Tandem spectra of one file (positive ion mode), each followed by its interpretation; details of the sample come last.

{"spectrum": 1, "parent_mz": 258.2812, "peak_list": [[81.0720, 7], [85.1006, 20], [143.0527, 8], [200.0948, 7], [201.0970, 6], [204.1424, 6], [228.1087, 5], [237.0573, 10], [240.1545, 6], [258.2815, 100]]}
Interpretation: By mass alone: 85.1006 C6H13+. Formula: undetermined. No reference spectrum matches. tR 8.6 min.

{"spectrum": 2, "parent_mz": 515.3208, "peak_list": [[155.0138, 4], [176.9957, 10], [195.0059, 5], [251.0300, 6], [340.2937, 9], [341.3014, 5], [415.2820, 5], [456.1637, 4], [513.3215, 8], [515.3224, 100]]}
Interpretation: Formula: undetermined. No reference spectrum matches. tR 8.4 min.

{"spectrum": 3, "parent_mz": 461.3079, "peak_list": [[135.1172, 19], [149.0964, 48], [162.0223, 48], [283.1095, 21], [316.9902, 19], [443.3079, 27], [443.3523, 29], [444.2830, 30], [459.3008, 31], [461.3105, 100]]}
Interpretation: Precursor loses NH3 to 444.2830. Formula: undetermined. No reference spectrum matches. tR 7.6 min.

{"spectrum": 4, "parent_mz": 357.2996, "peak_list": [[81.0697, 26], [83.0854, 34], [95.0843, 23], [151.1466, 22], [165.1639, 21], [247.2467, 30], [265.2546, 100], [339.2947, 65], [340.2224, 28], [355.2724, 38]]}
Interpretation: Ion C21H41O4+, likely [M+H]+ of C21H40O4; structure open. Much of the strong signal is not assigned to this ion. tR 8.4 min.

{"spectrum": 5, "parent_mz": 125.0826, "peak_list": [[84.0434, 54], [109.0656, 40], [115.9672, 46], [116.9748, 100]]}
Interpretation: Tentative composition C5H9N4+. A better scan would help confirm this. tR 9.4 min.

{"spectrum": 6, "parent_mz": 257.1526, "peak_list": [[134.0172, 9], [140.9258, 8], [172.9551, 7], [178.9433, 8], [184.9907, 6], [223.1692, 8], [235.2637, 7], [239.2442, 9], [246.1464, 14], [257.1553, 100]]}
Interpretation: Tentative composition C17H21O2+. Possibly formed in the source. tR 7.9 min.

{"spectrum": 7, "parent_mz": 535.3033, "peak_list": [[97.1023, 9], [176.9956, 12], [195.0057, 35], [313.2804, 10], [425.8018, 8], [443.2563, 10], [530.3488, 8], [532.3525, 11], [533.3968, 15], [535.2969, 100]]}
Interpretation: Tentative composition C24H49NaO9P+. A better scan would help confirm this. tR 8.9 min.

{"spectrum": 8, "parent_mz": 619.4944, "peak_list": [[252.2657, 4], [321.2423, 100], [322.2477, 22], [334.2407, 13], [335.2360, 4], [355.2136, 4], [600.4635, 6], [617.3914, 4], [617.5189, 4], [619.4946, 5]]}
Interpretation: Tentative composition C36H68NaO6+. A better scan would help confirm this. tR 8.8 min.

{"spectrum": 9, "parent_mz": 499.3027, "peak_list": [[98.9866, 12], [155.0118, 7], [173.0243, 6], [247.0596, 11], [327.2920, 100, "C20H39O3+ (loss of C3H9O6P)"], [328.2924, 12], [463.2841, 12, "C23H44O7P+ (loss of 2 H2O)"], [481.3012, 9], [496.3242, 6], [497.3410, 6]]}
Interpretation: Tentatively the lipid LPG 17:0 (C23H47O9P, [M+H]+). tR 8.3 min.

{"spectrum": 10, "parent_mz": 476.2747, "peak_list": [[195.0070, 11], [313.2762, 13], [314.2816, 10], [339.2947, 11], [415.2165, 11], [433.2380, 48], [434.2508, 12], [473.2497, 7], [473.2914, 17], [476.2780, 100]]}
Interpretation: Likely the lipid LPE 16:0 (C21H44NO7P, [M+Na]+). tR 7.5 min.

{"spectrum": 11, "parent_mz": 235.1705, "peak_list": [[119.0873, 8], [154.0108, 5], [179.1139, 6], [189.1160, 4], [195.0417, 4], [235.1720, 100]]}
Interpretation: Tentative composition C15H23O2+. A better scan would help confirm this. tR 7.5 min.

{"spectrum": 12, "parent_mz": 810.5992, "peak_list": [[86.0987, 4], [146.9817, 3], [184.0753, 100], [185.0770, 10], [552.5392, 7, "C35H70NO3+"], [553.5434, 5], [749.5054, 2], [808.5820, 4], [808.6037, 4], [810.5990, 29, "C46H85NO8P+ (precursor)"]]}
Interpretation: Ion C46H85NO8P+, likely [M+H]+ of C46H84NO8P; structure open. tR 9.0 min.

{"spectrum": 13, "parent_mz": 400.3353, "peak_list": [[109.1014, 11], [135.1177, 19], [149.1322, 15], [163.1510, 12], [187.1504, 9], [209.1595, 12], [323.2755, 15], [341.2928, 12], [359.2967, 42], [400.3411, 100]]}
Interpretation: Ranked ion formulas (unconfirmed): C25H42N3O+, score 0.18. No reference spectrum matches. tR 8.1 min.

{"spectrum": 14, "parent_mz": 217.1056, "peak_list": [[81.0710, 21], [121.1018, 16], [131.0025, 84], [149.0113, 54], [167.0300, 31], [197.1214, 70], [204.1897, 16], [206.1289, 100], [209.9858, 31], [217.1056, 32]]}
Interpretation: By mass alone: 81.0710 C6H9+. Formula: undetermined. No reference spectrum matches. tR 9.0 min.

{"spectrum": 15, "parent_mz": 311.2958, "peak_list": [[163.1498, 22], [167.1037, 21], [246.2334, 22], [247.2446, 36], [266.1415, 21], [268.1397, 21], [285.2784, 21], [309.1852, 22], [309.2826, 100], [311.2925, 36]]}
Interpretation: Tentative composition C20H39O2+. tR 9.5 min.

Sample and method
Sample origin: Mus musculus
Acquired on: maXis
Preparation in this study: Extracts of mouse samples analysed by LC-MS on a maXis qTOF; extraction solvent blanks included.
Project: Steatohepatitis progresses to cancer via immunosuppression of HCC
